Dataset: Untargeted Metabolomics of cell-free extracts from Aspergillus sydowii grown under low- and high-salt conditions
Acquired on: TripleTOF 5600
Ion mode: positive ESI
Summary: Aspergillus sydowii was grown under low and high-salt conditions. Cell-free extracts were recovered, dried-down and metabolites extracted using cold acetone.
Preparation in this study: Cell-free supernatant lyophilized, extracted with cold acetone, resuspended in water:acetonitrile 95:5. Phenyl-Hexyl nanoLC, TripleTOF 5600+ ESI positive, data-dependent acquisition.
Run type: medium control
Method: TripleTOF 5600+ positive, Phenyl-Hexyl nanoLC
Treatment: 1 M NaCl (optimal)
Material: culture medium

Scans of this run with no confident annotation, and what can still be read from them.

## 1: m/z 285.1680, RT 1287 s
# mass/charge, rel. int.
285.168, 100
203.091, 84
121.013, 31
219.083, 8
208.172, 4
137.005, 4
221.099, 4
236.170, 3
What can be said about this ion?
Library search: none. Ranked ion formulas (unconfirmed): C15H25O5+ (score 0.61, explains 57%). The first would be C15H24O5 as [M+H]+.

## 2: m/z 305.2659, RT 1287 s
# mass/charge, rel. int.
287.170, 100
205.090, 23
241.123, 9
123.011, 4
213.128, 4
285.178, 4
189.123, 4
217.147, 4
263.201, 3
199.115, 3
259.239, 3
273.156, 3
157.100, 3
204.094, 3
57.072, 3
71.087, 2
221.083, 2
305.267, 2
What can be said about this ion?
Tentative composition C17H37O4+. This scan alone may not settle the call. Much of the strong signal is not assigned to this ion.

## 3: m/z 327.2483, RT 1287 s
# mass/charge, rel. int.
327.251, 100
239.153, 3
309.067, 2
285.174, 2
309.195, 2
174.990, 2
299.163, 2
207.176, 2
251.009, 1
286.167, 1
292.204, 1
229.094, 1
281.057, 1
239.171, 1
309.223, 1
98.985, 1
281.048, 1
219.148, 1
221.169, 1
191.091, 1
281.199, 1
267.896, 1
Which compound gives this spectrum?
Tentative composition C17H36NaO4+. Another ion of the same compound would help confirm this.

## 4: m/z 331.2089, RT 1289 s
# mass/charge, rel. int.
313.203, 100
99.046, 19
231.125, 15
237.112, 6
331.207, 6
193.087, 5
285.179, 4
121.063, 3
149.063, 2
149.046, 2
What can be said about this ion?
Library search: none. No confident formula. Precursor loses H2O to 313.203. Fragments with one fitting formula: 99.046 C5H7O2+.

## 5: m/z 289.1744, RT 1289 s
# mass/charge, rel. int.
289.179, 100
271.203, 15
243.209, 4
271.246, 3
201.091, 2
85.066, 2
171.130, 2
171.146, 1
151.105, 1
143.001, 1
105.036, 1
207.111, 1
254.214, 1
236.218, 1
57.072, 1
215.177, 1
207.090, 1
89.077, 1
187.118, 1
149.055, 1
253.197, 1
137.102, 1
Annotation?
Tentative composition C16H26NaO3+. Another ion of the same compound would help confirm this.

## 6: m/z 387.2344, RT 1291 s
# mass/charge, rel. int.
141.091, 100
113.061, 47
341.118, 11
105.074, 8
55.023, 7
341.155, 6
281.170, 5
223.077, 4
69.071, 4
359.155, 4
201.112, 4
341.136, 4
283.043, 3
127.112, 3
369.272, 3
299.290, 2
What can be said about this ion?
Tentative composition C20H35O7+. Another ion of the same compound would help confirm this.

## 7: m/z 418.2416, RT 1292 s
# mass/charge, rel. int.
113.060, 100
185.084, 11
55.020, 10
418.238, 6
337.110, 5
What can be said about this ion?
Ion C20H36NO8+, likely [M+NH4]+ of C20H32O8; structure open.

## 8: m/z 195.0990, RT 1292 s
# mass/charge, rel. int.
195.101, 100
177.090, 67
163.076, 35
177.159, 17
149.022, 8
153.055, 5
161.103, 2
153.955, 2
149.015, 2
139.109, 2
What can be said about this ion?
Tentative composition C11H15O3+.
